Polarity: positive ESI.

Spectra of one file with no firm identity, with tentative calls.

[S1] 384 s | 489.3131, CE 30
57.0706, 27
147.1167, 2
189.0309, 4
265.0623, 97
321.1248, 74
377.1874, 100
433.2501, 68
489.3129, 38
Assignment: Likely formula C29H45O4P ([M+H]+, ion C29H46O4P+).

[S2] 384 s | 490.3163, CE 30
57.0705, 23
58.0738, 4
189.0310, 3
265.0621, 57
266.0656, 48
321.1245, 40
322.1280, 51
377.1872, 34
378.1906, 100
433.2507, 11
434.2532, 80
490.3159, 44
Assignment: Ion formula C29H46O4P+; adduct and structure open. The selected precursor is its M+1 isotope peak.

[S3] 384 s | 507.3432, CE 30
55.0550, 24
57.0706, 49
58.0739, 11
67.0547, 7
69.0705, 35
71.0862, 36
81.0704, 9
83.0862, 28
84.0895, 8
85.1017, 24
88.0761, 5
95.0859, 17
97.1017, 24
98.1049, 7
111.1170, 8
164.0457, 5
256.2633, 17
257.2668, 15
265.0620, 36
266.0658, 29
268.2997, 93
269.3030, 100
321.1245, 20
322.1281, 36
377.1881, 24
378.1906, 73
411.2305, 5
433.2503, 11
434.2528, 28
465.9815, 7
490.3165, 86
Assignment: Tentative composition C28H47N2O6+.

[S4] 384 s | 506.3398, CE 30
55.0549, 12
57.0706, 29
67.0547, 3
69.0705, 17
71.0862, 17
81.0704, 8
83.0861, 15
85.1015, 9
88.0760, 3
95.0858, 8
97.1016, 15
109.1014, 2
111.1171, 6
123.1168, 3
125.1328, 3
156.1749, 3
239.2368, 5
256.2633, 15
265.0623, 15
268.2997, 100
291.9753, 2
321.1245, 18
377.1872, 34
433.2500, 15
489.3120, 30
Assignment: Ion formula C29H49NO4P+; adduct and structure open. Another ion of the same compound would help confirm this.

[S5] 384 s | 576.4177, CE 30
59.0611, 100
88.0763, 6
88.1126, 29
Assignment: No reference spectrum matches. No confident formula. Small ions: 88.1126 C5H14N+, 88.0763 C4H10NO+, 59.0611 C2H7N2+.

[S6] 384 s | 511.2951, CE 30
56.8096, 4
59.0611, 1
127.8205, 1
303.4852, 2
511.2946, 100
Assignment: Ion formula C29H45NaO4P+; adduct and structure open. Another ion of the same compound would help confirm this.

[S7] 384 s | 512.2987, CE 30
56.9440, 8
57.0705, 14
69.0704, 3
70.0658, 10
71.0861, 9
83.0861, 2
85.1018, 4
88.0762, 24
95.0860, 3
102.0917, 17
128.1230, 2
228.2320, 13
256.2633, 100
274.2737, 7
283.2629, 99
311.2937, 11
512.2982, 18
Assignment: Tentative composition C28H43NNaO6+. Another ion of the same compound would help confirm this.

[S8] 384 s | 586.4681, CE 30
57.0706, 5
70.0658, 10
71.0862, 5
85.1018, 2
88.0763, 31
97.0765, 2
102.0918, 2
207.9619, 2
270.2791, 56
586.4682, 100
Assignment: Tentative composition C33H64NO7+.

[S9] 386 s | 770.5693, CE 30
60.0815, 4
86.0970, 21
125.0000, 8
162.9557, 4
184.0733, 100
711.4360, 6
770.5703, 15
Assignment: Tentative composition C43H81NO8P+.
Fragment ions: m/z 86.0970 C5H12N+ | m/z 125.0000 C2H6O4P+ | m/z 184.0733 C5H15NO4P+ | m/z 770.5703 C43H81NO8P+ (precursor)

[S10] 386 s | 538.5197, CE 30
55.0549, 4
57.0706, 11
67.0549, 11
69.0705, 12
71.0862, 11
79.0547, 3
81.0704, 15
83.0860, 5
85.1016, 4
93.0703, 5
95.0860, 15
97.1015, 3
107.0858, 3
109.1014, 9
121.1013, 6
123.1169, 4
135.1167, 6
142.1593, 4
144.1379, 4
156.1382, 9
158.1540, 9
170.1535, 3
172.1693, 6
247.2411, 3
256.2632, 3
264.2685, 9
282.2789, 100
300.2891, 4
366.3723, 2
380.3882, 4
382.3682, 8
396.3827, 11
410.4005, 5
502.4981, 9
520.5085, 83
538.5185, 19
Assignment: Ion formula C34H68NO3+; adduct and structure open.

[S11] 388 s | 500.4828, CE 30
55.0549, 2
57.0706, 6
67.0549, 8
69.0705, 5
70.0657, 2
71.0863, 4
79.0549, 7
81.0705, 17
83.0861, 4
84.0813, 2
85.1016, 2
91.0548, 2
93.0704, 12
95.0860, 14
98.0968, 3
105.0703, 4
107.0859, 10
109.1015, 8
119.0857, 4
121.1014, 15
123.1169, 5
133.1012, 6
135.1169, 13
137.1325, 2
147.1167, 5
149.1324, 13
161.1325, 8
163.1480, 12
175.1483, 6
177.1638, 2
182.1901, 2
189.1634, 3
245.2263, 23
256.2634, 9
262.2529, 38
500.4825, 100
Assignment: Probably Cer 34:2;O2, C34H65NO3, as [M+H-2H2O]+.
Fragment ions: m/z 55.0549 C4H7+ | m/z 57.0706 C4H9+ | m/z 67.0549 C5H7+ | m/z 69.0705 C5H9+ | m/z 70.0657 C4H8N+ | m/z 71.0863 C5H11+ | m/z 79.0549 C6H7+ | m/z 81.0705 C6H9+ | m/z 83.0861 C6H11+ | m/z 84.0813 C5H10N+ | m/z 85.1016 C6H13+ | m/z 91.0548 C7H7+ | m/z 93.0704 C7H9+ | m/z 95.0860 C7H11+ | m/z 98.0968 C6H12N+ | m/z 105.0703 C8H9+ | m/z 107.0859 C8H11+ | m/z 109.1015 C8H13+ | m/z 119.0857 C9H11+ | m/z 121.1014 C9H13+ | m/z 123.1169 C9H15+ | m/z 133.1012 C10H13+ | m/z 135.1169 C10H15+ | m/z 137.1325 C10H17+ | m/z 147.1167 C11H15+ | m/z 149.1324 C11H17+ | m/z 161.1325 C12H17+ | m/z 163.1480 C12H19+ | m/z 175.1483 C13H19+ | m/z 177.1638 C13H21+ | m/z 182.1901 C12H24N+ | m/z 245.2263 C18H29+ | m/z 262.2529 C18H32N+ | m/z 500.4825 C34H62NO+ (precursor)

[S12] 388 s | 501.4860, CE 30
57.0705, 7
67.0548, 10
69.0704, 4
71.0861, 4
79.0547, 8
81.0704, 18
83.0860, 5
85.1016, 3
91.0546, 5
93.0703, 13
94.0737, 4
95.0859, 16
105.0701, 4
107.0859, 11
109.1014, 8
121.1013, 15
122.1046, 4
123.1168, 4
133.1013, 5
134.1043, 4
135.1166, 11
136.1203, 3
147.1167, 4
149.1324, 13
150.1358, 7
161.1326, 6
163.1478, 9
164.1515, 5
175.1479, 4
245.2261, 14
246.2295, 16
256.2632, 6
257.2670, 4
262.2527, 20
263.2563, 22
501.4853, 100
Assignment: Ion formula C34H62NO+; adduct and structure open. The selected precursor is its M+1 isotope peak.

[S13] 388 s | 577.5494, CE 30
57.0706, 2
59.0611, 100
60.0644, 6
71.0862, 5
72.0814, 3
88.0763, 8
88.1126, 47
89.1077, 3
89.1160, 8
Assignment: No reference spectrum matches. Tentative formulas, best first: C37H73N2S+, score 0.20. Small ions: 88.1126 C5H14N+, 88.0763 C4H10NO+, 59.0611 C2H7N2+.

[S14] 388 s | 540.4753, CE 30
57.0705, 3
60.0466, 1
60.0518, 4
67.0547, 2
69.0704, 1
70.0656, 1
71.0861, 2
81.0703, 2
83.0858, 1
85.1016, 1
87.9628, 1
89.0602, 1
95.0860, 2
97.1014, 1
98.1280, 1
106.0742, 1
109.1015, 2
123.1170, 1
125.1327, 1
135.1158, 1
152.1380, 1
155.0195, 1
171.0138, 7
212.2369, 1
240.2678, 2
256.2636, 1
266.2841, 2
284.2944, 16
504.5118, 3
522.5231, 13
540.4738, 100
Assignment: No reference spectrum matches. No confident formula. Small ions: 125.1327 C9H17+, 123.1170 C9H15+, 109.1015 C8H13+, 97.1014 C7H13+, 95.0860 C7H11+, 89.0602 C4H9O2+, 85.1016 C6H13+, 83.0858 C6H11+, 81.0703 C6H9+, 71.0861 C5H11+, 70.0656 C4H8N+, 69.0704 C5H9+, 67.0547 C5H7+, 57.0705 C4H9+.

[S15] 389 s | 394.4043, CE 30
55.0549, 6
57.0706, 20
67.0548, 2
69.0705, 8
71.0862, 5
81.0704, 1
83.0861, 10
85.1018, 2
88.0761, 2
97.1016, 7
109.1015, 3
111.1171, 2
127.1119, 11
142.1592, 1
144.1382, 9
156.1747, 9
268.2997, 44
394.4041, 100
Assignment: Likely formula C26H51NO ([M+H]+, ion C26H52NO+).
Fragment ions: m/z 55.0549 C4H7+ | m/z 57.0706 C4H9+ | m/z 67.0548 C5H7+ | m/z 69.0705 C5H9+ | m/z 71.0862 C5H11+ | m/z 83.0861 C6H11+ | m/z 85.1018 C6H13+ | m/z 88.0761 C4H10NO+ | m/z 97.1016 C7H13+ | m/z 109.1015 C8H13+ | m/z 111.1171 C8H15+ | m/z 127.1119 C8H15O+ | m/z 144.1382 C8H18NO+ | m/z 156.1747 C10H22N+ | m/z 394.4041 C26H52NO+ (precursor)
Candidates for C26H51NO [M+H]+, with the chance of each: 0.20 CCCCCCCCC=CCCCCCCCCNC(=O)CCCCCCC (in silico) | 0.80 none of these

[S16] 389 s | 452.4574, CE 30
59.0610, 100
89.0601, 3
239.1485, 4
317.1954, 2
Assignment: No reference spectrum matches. Tentative formulas, best first: C28H58N3O+, score 0.55. If right, neutral C28H57N3O, [M+H]+. Small ions: 59.0610 C2H7N2+.
